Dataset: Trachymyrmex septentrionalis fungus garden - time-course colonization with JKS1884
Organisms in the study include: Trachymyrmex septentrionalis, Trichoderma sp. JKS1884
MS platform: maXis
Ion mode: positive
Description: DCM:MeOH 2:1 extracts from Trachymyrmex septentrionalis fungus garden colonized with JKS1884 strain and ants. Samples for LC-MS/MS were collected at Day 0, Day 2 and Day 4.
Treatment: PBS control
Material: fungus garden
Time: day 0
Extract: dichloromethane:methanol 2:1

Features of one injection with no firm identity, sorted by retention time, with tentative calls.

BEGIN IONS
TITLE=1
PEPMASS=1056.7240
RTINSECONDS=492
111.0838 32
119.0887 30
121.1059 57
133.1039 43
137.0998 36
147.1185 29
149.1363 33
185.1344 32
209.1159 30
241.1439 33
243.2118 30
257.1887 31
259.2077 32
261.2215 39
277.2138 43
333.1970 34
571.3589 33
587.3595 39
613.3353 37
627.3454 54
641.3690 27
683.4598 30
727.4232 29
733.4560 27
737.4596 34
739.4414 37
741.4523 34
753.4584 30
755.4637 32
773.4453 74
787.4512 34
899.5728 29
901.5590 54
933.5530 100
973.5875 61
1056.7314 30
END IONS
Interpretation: By mass alone: 147.1185 C11H15+. No confident formula. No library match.

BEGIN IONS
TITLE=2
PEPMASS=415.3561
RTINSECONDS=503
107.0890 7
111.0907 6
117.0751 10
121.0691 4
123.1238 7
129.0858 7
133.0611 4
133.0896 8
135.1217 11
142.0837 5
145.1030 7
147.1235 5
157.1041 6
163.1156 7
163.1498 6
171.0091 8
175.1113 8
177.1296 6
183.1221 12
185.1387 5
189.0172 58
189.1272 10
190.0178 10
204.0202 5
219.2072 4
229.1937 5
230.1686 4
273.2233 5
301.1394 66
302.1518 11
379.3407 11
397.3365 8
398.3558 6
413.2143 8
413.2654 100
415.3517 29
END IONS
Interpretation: Composition C28H47O2+; not identified further. This scan alone may not settle the call. Much of the strong signal is not assigned to this ion.

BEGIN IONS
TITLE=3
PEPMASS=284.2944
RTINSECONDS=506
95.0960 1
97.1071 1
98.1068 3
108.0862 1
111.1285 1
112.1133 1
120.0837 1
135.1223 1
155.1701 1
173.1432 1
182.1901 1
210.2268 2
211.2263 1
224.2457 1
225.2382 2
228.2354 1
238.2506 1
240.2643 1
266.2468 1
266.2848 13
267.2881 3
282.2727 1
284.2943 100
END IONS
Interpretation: Ion C18H38NO+, likely [M+H]+ of C18H37NO; structure open.
Peak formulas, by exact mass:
- m/z 112.1133 C7H14N+
- m/z 182.1901 C12H24N+
- m/z 266.2848 C18H36N+ loss of H2O
- m/z 284.2943 C18H38NO+ (precursor)

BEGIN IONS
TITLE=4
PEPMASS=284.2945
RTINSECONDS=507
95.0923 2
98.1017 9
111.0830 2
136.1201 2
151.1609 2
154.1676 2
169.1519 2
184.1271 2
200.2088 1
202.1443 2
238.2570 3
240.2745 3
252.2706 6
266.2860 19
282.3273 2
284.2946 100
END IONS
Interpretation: Ion C18H38NO+, likely [M+H]+ of C18H37NO; structure open.
Peak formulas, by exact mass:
- m/z 252.2706 C17H34N+ loss of CH4O
- m/z 266.2860 C18H36N+ loss of H2O
- m/z 284.2946 C18H38NO+ (precursor)

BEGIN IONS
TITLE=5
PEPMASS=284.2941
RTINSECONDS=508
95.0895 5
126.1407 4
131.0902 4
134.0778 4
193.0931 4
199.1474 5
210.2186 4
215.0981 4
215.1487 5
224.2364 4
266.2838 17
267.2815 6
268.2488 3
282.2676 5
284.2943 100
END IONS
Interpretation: Ion C18H38NO+, likely [M+H]+ of C18H37NO; structure open.

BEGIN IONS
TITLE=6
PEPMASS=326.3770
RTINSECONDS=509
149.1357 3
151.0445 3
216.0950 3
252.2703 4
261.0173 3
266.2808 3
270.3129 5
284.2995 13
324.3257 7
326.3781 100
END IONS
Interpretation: Ion formula probably C22H48N+. This scan alone may not settle the call.

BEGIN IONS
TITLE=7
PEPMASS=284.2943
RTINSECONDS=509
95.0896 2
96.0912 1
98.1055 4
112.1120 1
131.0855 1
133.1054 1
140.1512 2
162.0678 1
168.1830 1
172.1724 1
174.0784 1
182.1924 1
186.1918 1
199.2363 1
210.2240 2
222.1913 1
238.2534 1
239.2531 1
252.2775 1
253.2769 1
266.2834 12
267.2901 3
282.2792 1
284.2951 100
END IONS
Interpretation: Composition C18H38NO+; not identified further. This scan alone may not settle the call.

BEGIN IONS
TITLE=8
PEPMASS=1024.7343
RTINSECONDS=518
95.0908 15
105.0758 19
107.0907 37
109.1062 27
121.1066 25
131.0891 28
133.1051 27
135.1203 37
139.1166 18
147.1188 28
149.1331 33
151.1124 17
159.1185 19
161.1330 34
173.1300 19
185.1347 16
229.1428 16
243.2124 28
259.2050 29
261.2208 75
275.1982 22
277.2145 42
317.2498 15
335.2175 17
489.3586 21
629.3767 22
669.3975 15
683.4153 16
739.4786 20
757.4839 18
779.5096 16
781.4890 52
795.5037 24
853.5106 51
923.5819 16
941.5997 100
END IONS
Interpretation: By mass alone: 161.1330 C12H17+, 159.1185 C12H15+, 149.1331 C11H17+. No confident formula. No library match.

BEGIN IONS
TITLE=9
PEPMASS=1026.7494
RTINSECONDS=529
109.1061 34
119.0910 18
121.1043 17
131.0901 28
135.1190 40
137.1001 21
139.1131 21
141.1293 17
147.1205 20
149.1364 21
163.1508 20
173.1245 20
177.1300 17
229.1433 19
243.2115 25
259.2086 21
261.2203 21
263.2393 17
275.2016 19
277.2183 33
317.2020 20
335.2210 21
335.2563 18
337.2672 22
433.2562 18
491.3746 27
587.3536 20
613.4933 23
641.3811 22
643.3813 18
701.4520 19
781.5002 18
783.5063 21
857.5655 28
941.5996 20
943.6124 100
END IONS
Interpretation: Ion formula probably C61H105NO9P+. This scan alone may not settle the call.

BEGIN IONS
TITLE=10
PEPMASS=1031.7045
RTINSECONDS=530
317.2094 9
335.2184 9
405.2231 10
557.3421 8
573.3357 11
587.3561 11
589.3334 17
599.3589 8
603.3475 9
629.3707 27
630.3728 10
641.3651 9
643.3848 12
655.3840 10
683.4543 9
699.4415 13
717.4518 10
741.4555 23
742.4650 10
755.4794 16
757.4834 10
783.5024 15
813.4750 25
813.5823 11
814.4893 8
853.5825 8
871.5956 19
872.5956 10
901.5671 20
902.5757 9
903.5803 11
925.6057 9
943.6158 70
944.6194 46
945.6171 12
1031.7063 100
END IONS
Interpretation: Ion formula probably C61H101NaO9P+. This ion alone may not settle the call.

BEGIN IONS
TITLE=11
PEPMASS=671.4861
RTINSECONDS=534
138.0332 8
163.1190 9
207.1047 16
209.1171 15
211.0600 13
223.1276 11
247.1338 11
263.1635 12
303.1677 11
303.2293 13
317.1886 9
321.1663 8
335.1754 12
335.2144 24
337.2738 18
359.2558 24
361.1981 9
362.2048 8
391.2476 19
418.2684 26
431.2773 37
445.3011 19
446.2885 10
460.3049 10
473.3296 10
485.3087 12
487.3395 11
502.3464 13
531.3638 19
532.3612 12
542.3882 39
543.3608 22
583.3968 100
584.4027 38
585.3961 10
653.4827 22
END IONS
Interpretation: Ion formula probably C39H68NaO7+.
Peak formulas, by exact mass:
- m/z 247.1338 C15H19O3+
- m/z 263.1635 C14H24NaO3+
- m/z 303.2293 C18H32NaO2+
- m/z 359.2558 C21H36NaO3+
- m/z 418.2684 C23H39NaO5+•
- m/z 431.2773 C24H40NaO5+
- m/z 473.3296 C29H45O5+
- m/z 487.3395 C28H48NaO5+
- m/z 583.3968 C34H56NaO6+ loss of C5H12O
- m/z 653.4827 C39H66NaO6+ loss of H2O

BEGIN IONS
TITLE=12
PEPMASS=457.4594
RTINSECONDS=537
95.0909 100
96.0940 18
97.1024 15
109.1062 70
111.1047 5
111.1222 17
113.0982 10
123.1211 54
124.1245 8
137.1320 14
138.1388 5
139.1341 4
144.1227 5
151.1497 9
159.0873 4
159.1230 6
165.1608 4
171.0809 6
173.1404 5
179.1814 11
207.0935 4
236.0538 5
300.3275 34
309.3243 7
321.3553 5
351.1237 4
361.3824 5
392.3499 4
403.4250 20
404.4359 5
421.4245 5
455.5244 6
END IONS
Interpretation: Ion C29H61O3+, likely [M+H]+ of C29H60O3; structure open. Much of the strong signal is not assigned to this ion.

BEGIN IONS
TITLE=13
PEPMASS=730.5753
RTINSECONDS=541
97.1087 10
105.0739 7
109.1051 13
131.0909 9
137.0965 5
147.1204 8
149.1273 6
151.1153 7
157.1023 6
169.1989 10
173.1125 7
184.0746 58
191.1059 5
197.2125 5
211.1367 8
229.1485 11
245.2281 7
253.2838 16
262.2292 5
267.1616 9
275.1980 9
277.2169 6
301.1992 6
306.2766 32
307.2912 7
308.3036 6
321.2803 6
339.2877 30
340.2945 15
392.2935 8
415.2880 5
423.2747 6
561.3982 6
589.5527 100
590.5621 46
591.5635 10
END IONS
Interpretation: Ion formula probably C41H81NO7P+. This scan alone may not settle the call.
Peak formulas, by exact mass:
- m/z 137.0965 C9H13O+
- m/z 157.1023 C12H13+
- m/z 184.0746 C5H15NO4P+
- m/z 229.1485 C15H19NO+•
- m/z 245.2281 C18H29+
- m/z 267.1616 C15H23O4+
- m/z 277.2169 C18H29O2+
- m/z 321.2803 C21H37O2+
- m/z 392.2935 C20H43NO4P+
- m/z 561.3982 C30H58O7P+

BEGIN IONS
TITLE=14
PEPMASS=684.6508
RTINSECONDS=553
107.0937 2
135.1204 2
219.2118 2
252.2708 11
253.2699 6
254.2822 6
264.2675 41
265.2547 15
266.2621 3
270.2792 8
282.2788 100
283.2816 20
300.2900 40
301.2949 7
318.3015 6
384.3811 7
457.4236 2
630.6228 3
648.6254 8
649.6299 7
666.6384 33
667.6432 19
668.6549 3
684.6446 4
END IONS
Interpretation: A weak lead: Cer 42:0;O4, C42H85NO5, [M+H]+.
Peak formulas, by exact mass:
- m/z 252.2708 C17H34N+
- m/z 265.2547 C18H33O+
- m/z 270.2792 C17H36NO+
- m/z 282.2788 C18H36NO+
- m/z 300.2900 C18H38NO2+
- m/z 318.3015 C18H40NO3+
- m/z 666.6384 C42H84NO4+ loss of H2O

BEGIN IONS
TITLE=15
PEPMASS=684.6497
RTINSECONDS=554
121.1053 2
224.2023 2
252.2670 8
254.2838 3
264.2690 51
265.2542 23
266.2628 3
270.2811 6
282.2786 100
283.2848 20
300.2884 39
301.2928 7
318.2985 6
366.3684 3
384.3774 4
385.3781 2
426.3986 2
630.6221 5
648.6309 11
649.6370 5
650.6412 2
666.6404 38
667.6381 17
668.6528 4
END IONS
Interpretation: Composition C42H86NO5+; not identified further. This scan alone may not settle the call.
